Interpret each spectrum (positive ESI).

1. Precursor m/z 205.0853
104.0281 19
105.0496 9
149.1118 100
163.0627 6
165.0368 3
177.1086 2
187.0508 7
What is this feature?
Best ion formula, uncertain: C12H13O3+. This scan alone may not settle the call. Much of the strong signal is not assigned to this ion. tR 802 s.

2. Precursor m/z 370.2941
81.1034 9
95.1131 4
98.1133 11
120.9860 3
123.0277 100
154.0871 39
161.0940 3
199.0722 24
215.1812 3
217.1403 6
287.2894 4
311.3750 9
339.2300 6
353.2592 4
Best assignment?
Best ion formula, uncertain: C21H40NO4+. This scan alone may not settle the call. Much of the strong signal is not assigned to this ion. tR 793 s.

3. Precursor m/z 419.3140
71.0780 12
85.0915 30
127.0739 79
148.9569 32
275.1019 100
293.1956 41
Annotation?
Composition C26H43O4+; not identified further. This scan alone may not settle the call. Much of the strong signal is not assigned to this ion. tR 805 s.

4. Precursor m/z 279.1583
149.0232 100 C8H5O3+
220.9715 3
What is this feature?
Ion C16H23O4+, likely [M+H]+ of C16H22O4; structure open. Likely class: Benzene and substituted derivatives. Estimated probability 0.77. tR 783 s.
Structure candidates for C16H22O4 [M+H]+, most likely first: Dibutyl phthalate, CCCCOC(=O)c1ccccc1C(=O)OCCCC, p=0.27 | Diisobutyl phthalate, CC(C)COC(=O)c1ccccc1C(=O)OCC(C)C, p=0.07 | Octyl hydrogen phthalate, CCCCCCCCOC(=O)c1ccccc1C(=O)O, p=0.06 | none of these, p=0.60

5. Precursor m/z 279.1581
149.0231 100 C8H5O3+
220.9705 2
What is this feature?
Ion C16H23O4+, likely [M+H]+ of C16H22O4; structure open. Likely class: Benzene and substituted derivatives. Estimated probability 0.96. tR 793 s.
Structure candidates for C16H22O4 [M+H]+, most likely first: Dibutyl phthalate, CCCCOC(=O)c1ccccc1C(=O)OCCCC, p=0.30 | Diisobutyl phthalate, CC(C)COC(=O)c1ccccc1C(=O)OCC(C)C, p=0.11 | MEHP, CCCCC(CC)COC(=O)c1ccccc1C(=O)O, p=0.08 | Octyl hydrogen phthalate, CCCCCCCCOC(=O)c1ccccc1C(=O)O, p=0.05 | none of these, p=0.46

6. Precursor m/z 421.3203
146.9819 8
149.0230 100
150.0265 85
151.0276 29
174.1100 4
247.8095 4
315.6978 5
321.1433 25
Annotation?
Best ion formula, uncertain: C26H43O4+. What was isolated is the M+2 isotope of that ion. tR 799 s.

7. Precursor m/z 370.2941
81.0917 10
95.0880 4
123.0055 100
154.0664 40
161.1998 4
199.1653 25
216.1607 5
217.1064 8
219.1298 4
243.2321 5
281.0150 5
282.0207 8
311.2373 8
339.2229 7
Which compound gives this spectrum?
Best ion formula, uncertain: C21H40NO4+. This scan alone may not settle the call. Much of the strong signal is not assigned to this ion. tR 778 s.

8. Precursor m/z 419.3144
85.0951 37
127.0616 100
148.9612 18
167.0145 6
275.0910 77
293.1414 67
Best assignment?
Best ion formula, uncertain: C26H43O4+. This scan alone may not settle the call. Much of the strong signal is not assigned to this ion. tR 778 s.

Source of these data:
Mass spectrometer: LTQ Velos ETD
Run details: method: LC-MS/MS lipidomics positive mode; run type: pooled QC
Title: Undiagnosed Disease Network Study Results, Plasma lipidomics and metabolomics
